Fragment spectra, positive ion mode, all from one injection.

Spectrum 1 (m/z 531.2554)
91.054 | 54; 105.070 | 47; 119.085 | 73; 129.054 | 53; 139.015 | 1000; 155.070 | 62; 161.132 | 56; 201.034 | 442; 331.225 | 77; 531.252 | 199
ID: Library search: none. No confident formula. Fragments with one fitting formula: 161.132 C12H17+, 155.070 C8H11O3+, 129.054 C6H9O3+, 119.085 C9H11+, 91.054 C7H7+. Eluted at 489 s.

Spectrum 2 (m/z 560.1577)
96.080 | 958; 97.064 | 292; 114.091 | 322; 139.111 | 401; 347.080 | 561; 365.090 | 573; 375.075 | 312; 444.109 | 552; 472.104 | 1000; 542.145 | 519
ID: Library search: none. Formula candidates: C21H31NNaO15+, score 0.66; C16H35NO18P+, score 0.16; C30H27ClN3O6+, score 0.08. The first would be C21H31NO15 as [M+Na]+. Under C21H31NNaO15+: assigned ions: 542.145 C21H29NNaO14+, 472.104 C17H23NNaO13+, 444.109 C16H23NNaO12+, 375.075 C11H19O14+, 365.090 C10H21O14+, 347.080 C10H19O13+, 139.111 C9H15O+, 114.091 C6H12NO+, 97.064 C6H9O+, 96.080 C6H10N+. Losses from the precursor: H2O to 542.145. Eluted at 495 s.

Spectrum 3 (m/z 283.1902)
149.096 | 596 [C10H13O+ (loss of C6H14O3)]; 157.085 | 1000 [C8H13O3+ (loss of C8H14O)]; 191.142 | 577 [C13H19O+ (loss of C3H8O3)]; 223.112 | 311; 223.148 | 434; 237.164 | 364; 241.121 | 308; 255.175 | 337; 265.159 | 453; 283.191 | 327 [C16H27O4+ (precursor)]
ID: Ion C16H27O4+, likely [M+H]+ of C16H26O4; structure open. (p = 0.80). Eluted at 496 s.
Candidates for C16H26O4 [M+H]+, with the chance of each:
  COC(C)CC(=O)C1=C(C)C(OC(C)=O)CCC1(C)C: 0.38
  CCOC1C(O)C2(C(C)C)CCC1(C)C1C(=O)OCC12: 0.03
  not listed: 0.59

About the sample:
Source given for the study: environmental samples
Mass spectrometer: LTQ Orbitrap Elite
Sample metadata: latitude and longitude as deposited: 32.87 N, 117.26 W; material: seawater or river water; setting: pier ocean water; method: LC-MS/MS positive mode, LTQ Orbitrap Elite; extract: PPL solid-phase extraction
Dataset: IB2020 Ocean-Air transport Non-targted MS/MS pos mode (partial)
